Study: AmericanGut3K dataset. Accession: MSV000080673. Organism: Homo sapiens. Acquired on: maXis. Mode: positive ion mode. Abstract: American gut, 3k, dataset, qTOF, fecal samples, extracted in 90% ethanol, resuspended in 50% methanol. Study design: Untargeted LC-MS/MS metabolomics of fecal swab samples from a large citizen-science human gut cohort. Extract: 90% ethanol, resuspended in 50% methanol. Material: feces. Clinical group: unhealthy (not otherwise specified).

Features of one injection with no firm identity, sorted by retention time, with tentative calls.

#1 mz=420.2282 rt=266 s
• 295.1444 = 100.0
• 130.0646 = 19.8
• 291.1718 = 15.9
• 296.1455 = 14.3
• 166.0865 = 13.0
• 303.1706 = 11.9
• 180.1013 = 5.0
Peaks explained: 295.1444 C18H19N2O2+, 130.0646 C9H8N+. Ion formula probably C25H30N3O3+. Estimated probability 0.61.

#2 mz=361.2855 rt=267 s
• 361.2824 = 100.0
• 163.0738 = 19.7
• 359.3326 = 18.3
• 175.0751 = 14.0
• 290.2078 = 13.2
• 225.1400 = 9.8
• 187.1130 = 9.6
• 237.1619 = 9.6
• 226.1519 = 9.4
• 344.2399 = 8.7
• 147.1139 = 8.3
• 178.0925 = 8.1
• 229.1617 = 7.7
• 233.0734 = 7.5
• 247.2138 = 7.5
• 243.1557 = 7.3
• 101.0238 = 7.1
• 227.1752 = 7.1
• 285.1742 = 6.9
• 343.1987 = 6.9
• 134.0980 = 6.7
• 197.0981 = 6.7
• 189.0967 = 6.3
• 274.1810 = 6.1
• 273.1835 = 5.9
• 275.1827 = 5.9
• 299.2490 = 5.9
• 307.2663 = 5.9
Small ions: 101.0238 C4H5O3+.

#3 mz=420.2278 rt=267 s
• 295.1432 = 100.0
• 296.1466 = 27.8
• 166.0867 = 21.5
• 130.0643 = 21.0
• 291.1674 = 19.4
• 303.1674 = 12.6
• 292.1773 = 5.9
Ion formula probably C25H30N3O3+. Estimated probability 0.61.

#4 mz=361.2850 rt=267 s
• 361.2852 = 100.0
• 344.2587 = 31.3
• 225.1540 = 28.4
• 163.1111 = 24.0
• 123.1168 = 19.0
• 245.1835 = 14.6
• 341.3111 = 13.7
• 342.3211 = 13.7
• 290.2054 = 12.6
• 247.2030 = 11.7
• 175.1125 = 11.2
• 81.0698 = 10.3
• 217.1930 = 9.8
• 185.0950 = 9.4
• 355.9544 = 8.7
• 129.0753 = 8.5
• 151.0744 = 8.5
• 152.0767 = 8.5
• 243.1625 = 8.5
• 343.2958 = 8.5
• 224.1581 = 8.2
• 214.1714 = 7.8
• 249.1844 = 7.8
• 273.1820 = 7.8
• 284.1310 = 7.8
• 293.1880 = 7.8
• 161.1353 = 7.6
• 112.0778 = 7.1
Losses from the precursor: NH3 to 344.2587. Ion formula probably C22H37N2O2+.

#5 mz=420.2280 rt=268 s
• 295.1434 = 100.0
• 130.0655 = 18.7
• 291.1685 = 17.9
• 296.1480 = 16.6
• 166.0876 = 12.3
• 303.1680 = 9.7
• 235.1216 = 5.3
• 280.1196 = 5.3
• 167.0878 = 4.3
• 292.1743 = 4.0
Fragment formulas: 295.1434 C18H19N2O2+, 291.1685 C16H23N2O3+, 130.0655 C9H8N+. Ion formula probably C25H30N3O3+. Estimated probability 0.61.

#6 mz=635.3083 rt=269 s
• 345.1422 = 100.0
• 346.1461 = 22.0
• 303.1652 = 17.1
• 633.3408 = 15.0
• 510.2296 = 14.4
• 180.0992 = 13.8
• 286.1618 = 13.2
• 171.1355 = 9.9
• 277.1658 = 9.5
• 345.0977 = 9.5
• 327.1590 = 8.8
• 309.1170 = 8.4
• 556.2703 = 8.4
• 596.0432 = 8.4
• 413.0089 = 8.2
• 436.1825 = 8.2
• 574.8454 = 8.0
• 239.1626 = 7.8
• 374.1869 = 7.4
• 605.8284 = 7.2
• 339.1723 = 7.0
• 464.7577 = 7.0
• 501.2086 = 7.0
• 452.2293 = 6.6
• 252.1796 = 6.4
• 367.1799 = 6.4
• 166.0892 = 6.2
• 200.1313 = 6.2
Likely formula C34H42N4O8 ([M+H]+, ion C34H43N4O8+). This scan alone may not settle the call. Estimated probability 0.80.

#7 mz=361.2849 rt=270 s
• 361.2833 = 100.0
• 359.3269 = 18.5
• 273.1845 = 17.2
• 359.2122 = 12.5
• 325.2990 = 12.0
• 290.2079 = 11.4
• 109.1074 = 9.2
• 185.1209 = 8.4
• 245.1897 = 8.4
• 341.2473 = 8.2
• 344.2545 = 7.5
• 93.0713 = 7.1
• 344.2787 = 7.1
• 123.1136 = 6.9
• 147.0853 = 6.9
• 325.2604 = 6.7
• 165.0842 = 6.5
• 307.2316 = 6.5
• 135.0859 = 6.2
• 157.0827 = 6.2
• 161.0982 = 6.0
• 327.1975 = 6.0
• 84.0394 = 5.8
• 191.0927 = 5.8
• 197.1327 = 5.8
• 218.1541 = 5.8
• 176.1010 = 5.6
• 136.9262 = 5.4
No annotation.

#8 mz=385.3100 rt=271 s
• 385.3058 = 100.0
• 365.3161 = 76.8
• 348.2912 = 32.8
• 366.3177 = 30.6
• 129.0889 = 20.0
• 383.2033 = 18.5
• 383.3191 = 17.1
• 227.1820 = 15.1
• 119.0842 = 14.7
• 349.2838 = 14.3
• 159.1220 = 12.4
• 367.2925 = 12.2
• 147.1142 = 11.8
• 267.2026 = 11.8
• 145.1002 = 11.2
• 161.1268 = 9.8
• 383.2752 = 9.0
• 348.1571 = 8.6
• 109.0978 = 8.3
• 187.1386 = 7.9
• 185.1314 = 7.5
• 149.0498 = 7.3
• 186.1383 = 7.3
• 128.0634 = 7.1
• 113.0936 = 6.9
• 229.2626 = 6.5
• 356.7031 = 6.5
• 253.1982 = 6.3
Small ions: 145.1002 C11H13+.

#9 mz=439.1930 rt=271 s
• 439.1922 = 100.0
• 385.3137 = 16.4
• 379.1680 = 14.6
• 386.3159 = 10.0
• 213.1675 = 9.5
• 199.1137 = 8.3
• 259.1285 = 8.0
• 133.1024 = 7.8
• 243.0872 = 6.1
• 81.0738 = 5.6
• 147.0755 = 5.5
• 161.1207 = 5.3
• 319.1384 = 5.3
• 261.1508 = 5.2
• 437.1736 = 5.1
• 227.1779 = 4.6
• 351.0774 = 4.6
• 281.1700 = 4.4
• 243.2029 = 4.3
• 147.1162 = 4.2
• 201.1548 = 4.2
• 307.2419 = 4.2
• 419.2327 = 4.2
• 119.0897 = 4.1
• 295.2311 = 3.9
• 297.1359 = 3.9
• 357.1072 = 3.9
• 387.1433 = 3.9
Losses from the precursor: C6H12O6 to 259.1285. Ion formula probably C20H32NaO9+. This scan alone may not settle the call.

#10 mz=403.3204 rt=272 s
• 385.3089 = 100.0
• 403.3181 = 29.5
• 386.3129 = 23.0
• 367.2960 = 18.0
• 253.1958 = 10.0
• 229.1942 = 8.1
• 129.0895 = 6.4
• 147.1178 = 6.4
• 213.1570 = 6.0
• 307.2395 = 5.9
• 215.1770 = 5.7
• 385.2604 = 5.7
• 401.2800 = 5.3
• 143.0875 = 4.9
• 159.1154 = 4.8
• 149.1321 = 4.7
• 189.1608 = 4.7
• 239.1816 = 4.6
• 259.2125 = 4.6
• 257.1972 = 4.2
Losses from the precursor: H2O to 385.3089. Ion formula probably C26H43O3+. This scan alone may not settle the call. Estimated probability 0.83.

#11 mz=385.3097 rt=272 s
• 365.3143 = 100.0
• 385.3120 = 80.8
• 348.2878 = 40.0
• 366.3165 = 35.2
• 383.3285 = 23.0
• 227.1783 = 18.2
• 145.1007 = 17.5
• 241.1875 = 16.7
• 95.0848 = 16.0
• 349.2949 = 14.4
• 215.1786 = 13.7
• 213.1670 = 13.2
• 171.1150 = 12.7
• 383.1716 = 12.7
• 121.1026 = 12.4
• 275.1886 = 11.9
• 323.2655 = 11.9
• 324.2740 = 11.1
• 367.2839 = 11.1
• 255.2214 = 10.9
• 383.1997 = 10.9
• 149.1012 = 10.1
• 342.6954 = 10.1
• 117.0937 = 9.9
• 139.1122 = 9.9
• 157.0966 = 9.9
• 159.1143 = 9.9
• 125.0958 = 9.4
Ion formula probably C26H41O2+. This scan alone may not settle the call. Much of the strong signal is not assigned to this ion.

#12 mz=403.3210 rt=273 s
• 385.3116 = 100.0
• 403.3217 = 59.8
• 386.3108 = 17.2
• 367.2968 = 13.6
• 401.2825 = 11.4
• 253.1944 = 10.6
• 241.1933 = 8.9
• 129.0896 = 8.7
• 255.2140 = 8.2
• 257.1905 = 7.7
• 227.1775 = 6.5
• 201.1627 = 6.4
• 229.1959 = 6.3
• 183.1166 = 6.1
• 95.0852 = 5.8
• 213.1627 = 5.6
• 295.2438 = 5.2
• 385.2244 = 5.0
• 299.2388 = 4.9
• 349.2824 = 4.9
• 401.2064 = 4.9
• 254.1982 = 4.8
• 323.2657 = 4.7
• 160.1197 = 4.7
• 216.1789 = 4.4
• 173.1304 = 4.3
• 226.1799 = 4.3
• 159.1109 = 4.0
Tentatively CC(CCC(O)CCO)C1CCC2C3C(O)CC4CC(O)CCC4(C)C3CC(O)C12C or a related isomer (C26H46O5, [M+H-2H2O]+). Class: Steroids and steroid derivatives. Estimated probability 0.61.

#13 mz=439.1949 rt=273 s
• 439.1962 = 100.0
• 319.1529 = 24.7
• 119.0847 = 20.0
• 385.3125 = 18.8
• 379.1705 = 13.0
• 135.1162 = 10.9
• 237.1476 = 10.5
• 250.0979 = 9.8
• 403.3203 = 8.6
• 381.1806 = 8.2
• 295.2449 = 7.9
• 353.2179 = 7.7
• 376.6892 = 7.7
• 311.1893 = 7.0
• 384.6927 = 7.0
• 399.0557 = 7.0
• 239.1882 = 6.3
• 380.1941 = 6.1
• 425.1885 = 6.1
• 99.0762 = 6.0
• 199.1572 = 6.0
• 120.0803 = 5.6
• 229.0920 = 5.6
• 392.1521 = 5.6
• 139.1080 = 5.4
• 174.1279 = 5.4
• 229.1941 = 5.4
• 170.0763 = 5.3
Small ions: 135.1162 C10H15+, 120.0803 C8H10N+, 119.0847 C9H11+. Often a marker: 120.0803 (phenylalanine immonium); isomers are possible.

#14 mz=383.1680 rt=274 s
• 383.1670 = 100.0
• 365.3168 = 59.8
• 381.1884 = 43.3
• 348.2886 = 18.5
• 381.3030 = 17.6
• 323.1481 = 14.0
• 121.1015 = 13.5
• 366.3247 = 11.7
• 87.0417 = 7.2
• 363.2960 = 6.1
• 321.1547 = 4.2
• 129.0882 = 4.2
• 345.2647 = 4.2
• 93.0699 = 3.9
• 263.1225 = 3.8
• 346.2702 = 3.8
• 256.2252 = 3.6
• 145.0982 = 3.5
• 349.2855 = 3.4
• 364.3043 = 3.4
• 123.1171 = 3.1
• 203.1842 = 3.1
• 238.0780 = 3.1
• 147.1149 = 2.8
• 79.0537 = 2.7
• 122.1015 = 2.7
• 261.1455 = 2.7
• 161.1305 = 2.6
The ion is C17H28NaO8+. This scan alone may not settle the call. Much of the strong signal is not assigned to this ion.

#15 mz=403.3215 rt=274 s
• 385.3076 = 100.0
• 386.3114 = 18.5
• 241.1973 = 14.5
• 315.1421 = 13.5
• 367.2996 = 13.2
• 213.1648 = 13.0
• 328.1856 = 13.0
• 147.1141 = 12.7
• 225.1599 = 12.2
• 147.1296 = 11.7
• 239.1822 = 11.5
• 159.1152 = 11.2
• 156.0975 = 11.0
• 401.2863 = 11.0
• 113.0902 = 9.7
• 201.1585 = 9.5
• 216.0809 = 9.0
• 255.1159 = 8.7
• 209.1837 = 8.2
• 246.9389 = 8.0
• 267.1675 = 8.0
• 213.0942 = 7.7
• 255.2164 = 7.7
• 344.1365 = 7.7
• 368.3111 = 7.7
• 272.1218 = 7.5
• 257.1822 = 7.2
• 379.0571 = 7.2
Losses from the precursor: 2 H2O to 367.2996. Fragments: 385.3076 C26H41O2+, 367.2996 C26H39O+. Ion formula probably C26H43O3+.

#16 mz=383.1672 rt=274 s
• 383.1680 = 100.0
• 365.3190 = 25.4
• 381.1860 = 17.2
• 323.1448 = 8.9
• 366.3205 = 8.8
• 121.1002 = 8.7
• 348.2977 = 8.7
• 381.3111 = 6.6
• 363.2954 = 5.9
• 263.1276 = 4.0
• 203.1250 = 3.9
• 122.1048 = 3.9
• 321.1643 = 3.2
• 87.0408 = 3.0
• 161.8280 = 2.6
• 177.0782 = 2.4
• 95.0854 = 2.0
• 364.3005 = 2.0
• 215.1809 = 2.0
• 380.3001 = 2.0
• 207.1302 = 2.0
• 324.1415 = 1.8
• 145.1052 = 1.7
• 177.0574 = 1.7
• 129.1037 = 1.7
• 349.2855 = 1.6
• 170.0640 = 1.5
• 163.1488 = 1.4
Losses from the precursor: C2H4O2 to 323.1448. Ion formula probably C17H28NaO8+. This scan alone may not settle the call.

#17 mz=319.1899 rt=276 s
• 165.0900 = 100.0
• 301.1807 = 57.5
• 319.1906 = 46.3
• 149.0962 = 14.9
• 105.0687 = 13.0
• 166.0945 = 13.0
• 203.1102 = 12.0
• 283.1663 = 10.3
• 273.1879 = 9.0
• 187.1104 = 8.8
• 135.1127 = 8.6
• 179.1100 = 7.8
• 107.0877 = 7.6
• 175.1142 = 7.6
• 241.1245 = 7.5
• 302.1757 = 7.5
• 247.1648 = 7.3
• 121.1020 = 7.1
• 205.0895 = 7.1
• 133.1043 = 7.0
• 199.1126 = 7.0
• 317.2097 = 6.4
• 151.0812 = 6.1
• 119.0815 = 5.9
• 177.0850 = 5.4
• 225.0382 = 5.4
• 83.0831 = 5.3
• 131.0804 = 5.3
Likely formula C19H26O4 ([M+H]+, ion C19H27O4+). Estimated probability 0.74.

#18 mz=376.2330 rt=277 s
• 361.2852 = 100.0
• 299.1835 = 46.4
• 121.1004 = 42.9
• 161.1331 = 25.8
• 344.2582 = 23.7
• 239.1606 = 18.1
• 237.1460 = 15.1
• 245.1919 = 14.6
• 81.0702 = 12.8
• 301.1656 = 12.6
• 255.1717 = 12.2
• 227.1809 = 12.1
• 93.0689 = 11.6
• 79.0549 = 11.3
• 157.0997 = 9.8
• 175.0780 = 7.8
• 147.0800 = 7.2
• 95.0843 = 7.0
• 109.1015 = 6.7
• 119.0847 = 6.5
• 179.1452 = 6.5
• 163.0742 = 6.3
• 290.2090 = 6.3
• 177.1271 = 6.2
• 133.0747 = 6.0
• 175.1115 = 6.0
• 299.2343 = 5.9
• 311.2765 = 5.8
Main product ions: 301.1656 C15H25O6+, 299.1835 C16H27O5+, 161.1331 C12H17+, 121.1004 C9H13+, 93.0689 C7H9+, 81.0702 C6H9+. Likely formula C18H30O7 ([M+NH4]+, ion C18H34NO7+).

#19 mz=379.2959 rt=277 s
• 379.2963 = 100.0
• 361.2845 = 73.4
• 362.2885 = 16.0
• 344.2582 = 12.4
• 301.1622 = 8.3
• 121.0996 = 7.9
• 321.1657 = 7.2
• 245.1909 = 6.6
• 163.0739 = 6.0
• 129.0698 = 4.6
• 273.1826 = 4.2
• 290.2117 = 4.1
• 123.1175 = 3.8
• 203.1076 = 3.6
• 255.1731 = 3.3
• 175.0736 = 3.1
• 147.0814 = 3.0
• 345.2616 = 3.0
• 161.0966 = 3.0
Losses from the precursor: H2O to 361.2845, H2O + NH3 to 344.2582. Ion formula probably C22H39N2O3+. This scan alone may not settle the call. Estimated probability 0.80.
